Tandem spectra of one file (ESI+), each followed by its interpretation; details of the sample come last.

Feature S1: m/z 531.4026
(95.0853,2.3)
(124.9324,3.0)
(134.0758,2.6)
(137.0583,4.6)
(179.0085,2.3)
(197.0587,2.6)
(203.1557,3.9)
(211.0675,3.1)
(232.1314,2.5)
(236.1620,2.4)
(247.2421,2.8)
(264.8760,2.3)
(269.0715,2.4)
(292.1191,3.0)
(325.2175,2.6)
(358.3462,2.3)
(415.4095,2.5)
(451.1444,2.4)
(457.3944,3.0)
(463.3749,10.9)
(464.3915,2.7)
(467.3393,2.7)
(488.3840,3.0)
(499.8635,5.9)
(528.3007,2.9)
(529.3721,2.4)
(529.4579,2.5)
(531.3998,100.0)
Best ion formula, uncertain: C33H55O5+. Eluted at 711 s.

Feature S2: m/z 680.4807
(184.0711,3.4)
(251.0463,8.0) "C12H12O4P+"
(309.0818,3.6)
(327.0762,9.3) "C18H16O4P+"
(328.0871,4.0)
(383.1401,13.3) "C22H24O4P+"
(384.1438,7.5)
(439.2060,25.2)
(440.2060,11.8)
(495.2653,57.3) "C30H40O4P+"
(496.2712,14.3)
(497.2755,3.0)
(536.5000,3.2)
(537.4796,3.2)
(538.5073,3.4)
(551.2651,5.2)
(551.3273,47.9) "C34H48O4P+"
(552.3284,16.2)
(553.3334,3.6)
(607.3881,43.9) "C38H56O4P+ (loss of C4H11N)"
(608.3940,24.1) "C38H57O4P+•"
(609.3915,5.1)
(663.3806,3.7)
(663.4530,100.0) "C42H64O4P+ (loss of NH3)"
(664.4606,44.3) "C42H65O4P+•"
(665.4639,11.1)
(677.4638,3.3)
(678.4819,3.4)
[M+NH4]+ of C42H63O4P, probably Tris(2,4-di-tert-butylphenyl)phosphate, CC(C)(C)c1ccc(OP(=O)(Oc2ccc(C(C)(C)C)cc2C(C)(C)C)Oc2ccc(C(C)(C)C)cc2C(C)(C)C)c(C(C)(C)C)c1. (p = 0.83). Eluted at 712 s.
Structure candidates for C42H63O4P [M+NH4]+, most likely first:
- 0.83 Tris(2,4-di-tert-butylphenyl)phosphate, CC(C)(C)c1ccc(OP(=O)(Oc2ccc(C(C)(C)C)cc2C(C)(C)C)Oc2ccc(C(C)(C)C)cc2C(C)(C)C)c(C(C)(C)C)c1
- 0.17 none of these

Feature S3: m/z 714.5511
(119.0839,2.6)
(135.1203,3.3)
(245.2255,10.0) "C18H29+"
(250.2547,13.4)
(252.2686,5.6) "C17H34N+"
(262.2512,100.0) "C18H32N+"
(263.2550,21.8)
(264.2662,21.7)
(272.2563,2.6)
(280.2608,5.7)
(341.3039,3.0)
(504.4793,5.6)
(516.4798,13.7)
(517.4821,5.9)
(518.4778,3.0)
(519.4885,3.1)
(534.4886,35.6) "C34H64NO3+"
(535.4912,22.8)
(536.5000,6.9) "C34H66NO3+"
(552.4943,5.6) "C34H66NO4+"
(553.5038,4.4)
(556.5240,3.3)
(577.5112,4.8)
(672.4872,3.3)
(696.5417,34.7)
(697.5468,19.5) "C40H75NO8+•"
(698.5624,4.6)
(699.5526,3.9)
Tentatively the lipid HexCer 34:2;O3 (C40H75NO9, [M+H]+). (p = 0.59). Eluted at 713 s.

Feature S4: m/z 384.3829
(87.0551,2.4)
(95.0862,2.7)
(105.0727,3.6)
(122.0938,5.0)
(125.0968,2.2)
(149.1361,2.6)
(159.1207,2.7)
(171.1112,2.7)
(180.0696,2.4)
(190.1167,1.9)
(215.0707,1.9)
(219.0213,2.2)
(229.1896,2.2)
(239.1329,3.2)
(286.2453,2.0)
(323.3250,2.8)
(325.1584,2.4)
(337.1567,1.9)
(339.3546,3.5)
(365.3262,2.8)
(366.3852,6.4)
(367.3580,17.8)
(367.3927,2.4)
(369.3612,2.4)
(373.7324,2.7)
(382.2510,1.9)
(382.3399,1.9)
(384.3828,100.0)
Best ion formula, uncertain: C24H50NO2+. Eluted at 714 s.

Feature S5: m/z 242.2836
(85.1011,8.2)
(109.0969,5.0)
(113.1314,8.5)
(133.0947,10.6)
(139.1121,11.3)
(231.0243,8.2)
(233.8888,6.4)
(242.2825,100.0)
The ion is C16H36N+. Eluted at 719 s.

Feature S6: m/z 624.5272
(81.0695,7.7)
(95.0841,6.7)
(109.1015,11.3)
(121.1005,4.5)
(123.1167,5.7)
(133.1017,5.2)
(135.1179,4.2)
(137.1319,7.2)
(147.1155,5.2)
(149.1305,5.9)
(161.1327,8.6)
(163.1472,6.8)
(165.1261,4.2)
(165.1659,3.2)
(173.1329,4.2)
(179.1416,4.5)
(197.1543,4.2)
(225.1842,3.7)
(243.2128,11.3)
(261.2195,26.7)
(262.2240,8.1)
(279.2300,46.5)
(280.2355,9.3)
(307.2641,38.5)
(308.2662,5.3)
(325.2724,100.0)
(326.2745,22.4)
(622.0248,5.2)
Small ions: 163.1472 C12H19+, 147.1155 C11H15+, 137.1319 C10H17+, 123.1167 C9H15+, 109.1015 C8H13+, 81.0695 C6H9+. No formula scored well. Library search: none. Eluted at 721 s.

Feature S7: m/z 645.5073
(144.0738,2.0)
(175.1327,2.0)
(187.1633,2.0)
(202.1177,3.3)
(216.1377,5.1)
(242.9659,2.3)
(246.1529,2.4)
(273.1883,2.1)
(321.2402,23.5)
(322.2452,9.2)
(347.2564,76.3) "C22H35O3+"
(348.2569,10.7)
(349.1664,3.6)
(351.1797,2.9)
(361.2895,2.1)
(366.2029,3.7)
(404.2353,2.1)
(406.2324,2.4)
(472.2785,2.8)
(525.4355,2.2)
(624.4307,3.4)
(626.5113,3.2)
(642.4034,2.5)
(642.4560,9.0)
(643.2928,3.0)
(643.3907,2.0)
(643.4872,8.7)
(645.5046,100.0) "precursor"
Best ion formula, uncertain: C38H70NaO6+. (p = 0.76). Eluted at 723 s.
Structure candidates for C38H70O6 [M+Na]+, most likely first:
- 0.16 CCCCCCCCC1OC1CCCCCCCC(=O)OCCOC(=O)CCCCCCCC1OC1CCCCCCCC
- 0.14 CCCCCCC(O)CC=CCCCCCCCC(=O)OCCOC(=O)CCCCCCCC=CCC(O)CCCCCC
- 0.70 none of these

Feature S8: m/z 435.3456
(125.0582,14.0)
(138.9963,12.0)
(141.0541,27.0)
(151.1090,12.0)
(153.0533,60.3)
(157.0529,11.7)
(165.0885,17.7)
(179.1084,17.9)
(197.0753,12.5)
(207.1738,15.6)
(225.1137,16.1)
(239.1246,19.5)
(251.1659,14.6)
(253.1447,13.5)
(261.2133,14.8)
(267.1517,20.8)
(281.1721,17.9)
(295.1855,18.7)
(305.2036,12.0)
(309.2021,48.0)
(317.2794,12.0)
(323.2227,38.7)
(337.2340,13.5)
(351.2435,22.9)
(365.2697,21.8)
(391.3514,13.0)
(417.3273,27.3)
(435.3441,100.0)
The ion is C27H47O4+. This scan alone may not settle the call. Eluted at 724 s.

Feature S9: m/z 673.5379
(87.0437,5.1) "C4H7O2+"
(111.1167,5.2) "C8H15+"
(125.1326,4.5) "C9H17+"
(149.1323,7.6) "C11H17+"
(161.1318,5.3) "C12H17+"
(174.0276,4.1)
(175.1441,8.0)
(193.1246,4.2)
(201.1620,5.3)
(229.1949,8.7) "C17H25+"
(247.1708,4.7)
(261.1825,6.0)
(263.2379,7.3)
(264.2429,4.6)
(281.2492,17.7)
(283.2581,4.9)
(299.2585,12.0)
(337.2577,7.3) "C17H37O6+"
(338.2601,5.1)
(339.2644,4.2)
(355.2628,29.2) "C24H35O2+"
(356.2635,7.7)
(357.2783,100.0) "C24H37O2+"
(358.2834,27.6)
(373.2650,8.6)
(375.2963,6.3)
(637.5134,6.5) "C42H69O4+ (loss of 2 H2O)"
(655.5352,7.6)
[M+H]+ of C42H72O6; probably CCCCCCCCC=CCCCCCCCC(=O)OC1CCC2(C)C(C1)CC(O)C1C2CC(O)C2(C)C(C(C)CCC(=O)O)CCC12 or a near isomer. (p = 0.75). Eluted at 728 s.

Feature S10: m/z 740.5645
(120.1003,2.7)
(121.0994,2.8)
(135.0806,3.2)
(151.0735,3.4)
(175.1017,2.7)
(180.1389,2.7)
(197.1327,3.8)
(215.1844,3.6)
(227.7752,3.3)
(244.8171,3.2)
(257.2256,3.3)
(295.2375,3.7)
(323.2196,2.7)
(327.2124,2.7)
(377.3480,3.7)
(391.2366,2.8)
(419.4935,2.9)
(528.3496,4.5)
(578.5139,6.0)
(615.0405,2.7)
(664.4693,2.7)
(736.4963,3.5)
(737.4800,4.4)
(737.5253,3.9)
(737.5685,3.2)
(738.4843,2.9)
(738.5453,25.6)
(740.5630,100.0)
Best ion formula, uncertain: C40H79NNaO9+. This ion alone may not settle the call. Eluted at 728 s.

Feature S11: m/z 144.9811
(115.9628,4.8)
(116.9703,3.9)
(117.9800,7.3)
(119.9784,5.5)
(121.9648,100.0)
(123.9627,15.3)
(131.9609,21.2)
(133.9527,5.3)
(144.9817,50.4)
Reads as inorganic or metal-containing ion. (p = 0.80). Eluted at 729 s.

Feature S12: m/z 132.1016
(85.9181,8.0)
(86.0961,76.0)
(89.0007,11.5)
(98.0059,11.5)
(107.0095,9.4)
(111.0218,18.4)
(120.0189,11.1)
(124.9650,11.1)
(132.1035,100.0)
Mass differences fit CH2O2 to 86.0961. Small ions: 86.0961 C5H12N+. Tentative formulas, best first: C6H14NO2+, score 0.17. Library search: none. Eluted at 730 s.

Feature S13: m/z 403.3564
(83.0855,3.8)
(85.1010,3.7)
(123.0433,100.0) "C7H7O2+"
(124.0461,2.2)
(137.0600,6.5) "C8H9O2+"
(249.1846,3.3)
(403.3572,89.0) "precursor"
Best ion formula, uncertain: C27H47O2+. This scan alone may not settle the call. (p = 0.71). Eluted at 731 s.

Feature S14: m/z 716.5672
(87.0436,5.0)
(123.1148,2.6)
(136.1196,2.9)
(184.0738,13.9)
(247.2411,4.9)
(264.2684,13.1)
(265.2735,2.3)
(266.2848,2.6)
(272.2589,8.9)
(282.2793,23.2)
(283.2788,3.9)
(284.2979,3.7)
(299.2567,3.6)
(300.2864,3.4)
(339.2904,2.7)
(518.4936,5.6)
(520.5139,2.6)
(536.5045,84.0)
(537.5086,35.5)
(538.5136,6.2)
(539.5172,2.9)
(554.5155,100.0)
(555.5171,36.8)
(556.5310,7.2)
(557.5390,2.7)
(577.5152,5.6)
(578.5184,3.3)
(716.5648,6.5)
The ion is C40H78NO9+. This scan alone may not settle the call. Eluted at 731 s.

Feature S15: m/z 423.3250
(81.0698,22.4) "C6H9+"
(95.0853,9.5) "C7H11+"
(109.1006,7.2) "C8H13+"
(121.0994,3.7)
(123.1160,4.6) "C9H15+"
(135.1153,4.2)
(137.0964,6.2) "C9H13O+"
(137.1317,10.5) "C10H17+"
(149.0943,4.4)
(149.1315,9.2) "C11H17+"
(164.0836,10.3)
(165.0901,100.0) "C10H13O2+"
(166.0954,8.9)
(177.0903,6.2) "C11H13O2+"
(177.1644,3.3)
(189.0893,4.8) "C12H13O2+"
(189.1622,4.4) "C14H21+"
(191.1090,4.9)
(203.1066,11.0) "C13H15O2+"
(203.1797,4.8)
(205.1210,13.2) "C13H17O2+"
(217.1244,4.7)
(219.1368,3.6)
(231.1355,12.1)
(273.1840,5.7) "C18H25O2+"
(287.1982,3.3)
(421.3727,6.2)
(423.3247,24.8) "precursor"
Best ion formula, uncertain: C29H43O2+. (p = 0.90). Eluted at 732 s.
Structure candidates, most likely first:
- 0.25 Vatiquinone, CC(C)=CCCC(C)=CCCC(C)=CCCC(C)(O)CCC1=C(C)C(=O)C(C)=C(C)C1=O as [M+H-H2O]+
- 0.17 CC(C)=CCCC(C)=CC=CC(C)=CCCC1(C)CCc2c(C)c(O)c(C)c(C)c2O1 as [M+H]+
- 0.58 none of these

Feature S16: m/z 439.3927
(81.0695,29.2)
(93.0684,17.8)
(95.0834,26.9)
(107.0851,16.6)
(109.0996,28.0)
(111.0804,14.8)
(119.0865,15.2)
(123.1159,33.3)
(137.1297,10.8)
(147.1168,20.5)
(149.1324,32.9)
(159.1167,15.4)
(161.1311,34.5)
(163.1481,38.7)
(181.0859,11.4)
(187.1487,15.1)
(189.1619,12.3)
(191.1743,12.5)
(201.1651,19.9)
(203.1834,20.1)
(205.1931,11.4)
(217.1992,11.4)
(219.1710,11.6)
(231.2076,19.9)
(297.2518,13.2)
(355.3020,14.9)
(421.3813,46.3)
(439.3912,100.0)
The ion is C31H51O+. Eluted at 732 s.

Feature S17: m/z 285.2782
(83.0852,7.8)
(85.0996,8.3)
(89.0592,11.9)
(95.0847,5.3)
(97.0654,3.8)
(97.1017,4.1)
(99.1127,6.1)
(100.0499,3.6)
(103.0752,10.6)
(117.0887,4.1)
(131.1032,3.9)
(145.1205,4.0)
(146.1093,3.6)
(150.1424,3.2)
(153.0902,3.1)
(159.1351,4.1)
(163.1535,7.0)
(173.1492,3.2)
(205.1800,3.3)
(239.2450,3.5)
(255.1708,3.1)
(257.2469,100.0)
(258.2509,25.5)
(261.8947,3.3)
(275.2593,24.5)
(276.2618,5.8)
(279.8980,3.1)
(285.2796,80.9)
Mass differences fit C2H4 to 257.2469. Small ions: 103.0752 C5H11O2+, 89.0592 C4H9O2+, 83.0852 C6H11+. Tentative formulas, best first: C18H37O2+, score 0.31. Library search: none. Eluted at 734 s.

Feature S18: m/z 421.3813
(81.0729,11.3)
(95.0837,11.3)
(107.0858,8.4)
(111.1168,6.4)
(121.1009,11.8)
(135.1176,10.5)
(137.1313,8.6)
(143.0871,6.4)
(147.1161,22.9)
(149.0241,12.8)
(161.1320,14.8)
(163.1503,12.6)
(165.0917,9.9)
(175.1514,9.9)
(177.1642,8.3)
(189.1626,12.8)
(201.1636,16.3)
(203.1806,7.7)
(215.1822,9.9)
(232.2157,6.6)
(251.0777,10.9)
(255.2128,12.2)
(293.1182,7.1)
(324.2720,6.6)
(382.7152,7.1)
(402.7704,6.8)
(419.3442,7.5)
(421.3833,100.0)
Best ion formula, uncertain: C31H49+. This ion alone may not settle the call. Eluted at 736 s.

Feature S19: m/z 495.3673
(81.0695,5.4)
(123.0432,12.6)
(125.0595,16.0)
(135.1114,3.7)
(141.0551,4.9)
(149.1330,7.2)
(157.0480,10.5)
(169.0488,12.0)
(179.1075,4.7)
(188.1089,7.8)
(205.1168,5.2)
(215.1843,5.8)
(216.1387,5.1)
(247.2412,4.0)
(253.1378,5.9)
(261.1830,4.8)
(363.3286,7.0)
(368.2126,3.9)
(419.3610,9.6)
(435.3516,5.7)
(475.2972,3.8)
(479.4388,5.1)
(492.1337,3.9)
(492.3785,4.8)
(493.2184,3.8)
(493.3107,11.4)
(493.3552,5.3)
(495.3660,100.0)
Best ion formula, uncertain: C29H51O6+. Eluted at 736 s.

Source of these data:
Source: Mus musculus
Acquired on: Bruker impact HD (Q-TOF)
Preparation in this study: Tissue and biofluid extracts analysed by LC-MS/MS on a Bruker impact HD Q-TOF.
Run details: time: embryonic day 17.5
Data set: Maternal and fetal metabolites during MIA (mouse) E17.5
